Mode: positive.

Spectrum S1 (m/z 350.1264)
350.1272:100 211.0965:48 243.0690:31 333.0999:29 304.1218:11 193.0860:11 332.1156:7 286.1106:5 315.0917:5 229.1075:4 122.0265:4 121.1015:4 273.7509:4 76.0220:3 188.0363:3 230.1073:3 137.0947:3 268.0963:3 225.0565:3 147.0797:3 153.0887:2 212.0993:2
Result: Losses from the precursor: NH3 to 333.0999, H2O to 332.1156, CH2O2 to 304.1218, CH2O2 + H2O to 286.1106. Tentative formulas, best first: C14H24NO7S+, score 0.64. If C14H24NO7S+: fragment formulas: 333.0999 C14H21O7S+, 332.1156 C14H22NO6S+, 304.1218 C13H22NO5S+, 286.1106 C13H20NO4S+, 243.0690 C11H15O4S+, 229.1075 C11H17O5+, 225.0565 C11H13O3S+, 211.0965 C11H15O4+, 193.0860 C11H13O3+, 188.0363 C7H10NO3S+, 147.0797 C10H11O+, 137.0947 C9H13O+, 122.0265 C3H8NO2S+, 121.1015 C9H13+, 76.0220 C2H6NS+. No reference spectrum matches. It comes off at 3.0 min.

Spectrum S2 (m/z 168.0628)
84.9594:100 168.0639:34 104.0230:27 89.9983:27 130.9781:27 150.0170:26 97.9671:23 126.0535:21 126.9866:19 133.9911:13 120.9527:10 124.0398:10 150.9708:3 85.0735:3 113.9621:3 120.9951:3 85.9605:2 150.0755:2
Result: Ion formula C6H11NNaO3+; adduct and structure open. This ion alone may not settle the call. Much of the strong signal is not assigned to this ion. It comes off at 2.1 min.

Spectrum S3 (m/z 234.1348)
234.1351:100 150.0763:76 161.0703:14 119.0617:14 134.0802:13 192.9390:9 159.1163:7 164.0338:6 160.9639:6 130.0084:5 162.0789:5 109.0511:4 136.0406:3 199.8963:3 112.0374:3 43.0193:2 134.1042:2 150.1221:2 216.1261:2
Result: Likely formula C11H15N5O ([M+H]+, ion C11H16N5O+). Confidence 0.75. It comes off at 2.7 min.
Fragment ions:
  m/z 109.0511 C4H5N4+
  m/z 150.0763 C6H8N5+ loss of C5H8O
  m/z 161.0703 C9H9N2O+ loss of C2H7N3
  m/z 234.1351 C11H16N5O+ precursor

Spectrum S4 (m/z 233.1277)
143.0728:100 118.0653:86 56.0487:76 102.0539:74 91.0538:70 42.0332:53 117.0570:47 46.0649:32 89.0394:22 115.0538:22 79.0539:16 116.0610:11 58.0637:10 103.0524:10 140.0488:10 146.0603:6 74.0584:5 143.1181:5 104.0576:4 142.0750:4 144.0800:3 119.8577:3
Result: Tentatively 2-(dimethylamino)-3-(1H-indol-3-yl)propanoic acid, CN(C)C(Cc1c[nH]c2ccccc12)C(=O)O (C13H16N2O2, [M+H]+). Confidence 0.67. It comes off at 3.4 min.
Fragment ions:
  m/z 42.0332 C2H4N+
  m/z 46.0649 C2H8N+
  m/z 56.0487 C3H6N+
  m/z 79.0539 C6H7+
  m/z 89.0394 C7H5+
  m/z 91.0538 C7H7+
  m/z 102.0539 C4H8NO2+
  m/z 115.0538 C9H7+
  m/z 116.0610 C9H8+•
  m/z 117.0570 C8H7N+•
  m/z 118.0653 C8H8N+
  m/z 140.0488 C10H6N+ loss of C3H11NO2
  m/z 143.0728 C10H9N+•
  m/z 146.0603 C9H8NO+ loss of C4H9NO
Possible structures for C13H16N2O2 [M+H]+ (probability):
  2-(dimethylamino)-3-(1H-indol-3-yl)propanoic acid, CN(C)C(Cc1c[nH]c2ccccc12)C(=O)O (0.67)
  other (0.33)

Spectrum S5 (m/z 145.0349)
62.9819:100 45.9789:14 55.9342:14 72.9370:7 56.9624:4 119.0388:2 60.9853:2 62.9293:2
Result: Likely inorganic or metal-containing ion. Confidence 0.80. It comes off at 2.2 min.

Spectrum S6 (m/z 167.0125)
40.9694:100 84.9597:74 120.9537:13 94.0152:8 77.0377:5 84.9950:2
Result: Likely inorganic or metal-containing ion. Confidence 0.80. It comes off at 2.7 min.

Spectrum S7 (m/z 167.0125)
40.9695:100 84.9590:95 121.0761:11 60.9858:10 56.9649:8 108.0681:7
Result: Likely inorganic or metal-containing ion. Confidence 0.80. It comes off at 3.2 min.

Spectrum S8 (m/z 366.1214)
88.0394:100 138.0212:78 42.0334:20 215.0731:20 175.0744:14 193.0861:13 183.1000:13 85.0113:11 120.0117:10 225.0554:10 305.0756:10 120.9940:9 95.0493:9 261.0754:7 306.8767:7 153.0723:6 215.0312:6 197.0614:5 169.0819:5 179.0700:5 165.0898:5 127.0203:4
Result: By mass alone: 88.0394 C3H6NO2+, 42.0334 C2H4N+. No confident formula. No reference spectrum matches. It comes off at 3.7 min.

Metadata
Species: Aspergillus section Flavi
MS platform: Agilent Quadrupole Time-of-Flight LC/MS
Sample metadata: time: 7 days; extract: isopropanol:ethyl acetate (1:3) with 1% formic acid; material: agar culture plugs; medium: Czapek yeast agar (CYA)
Data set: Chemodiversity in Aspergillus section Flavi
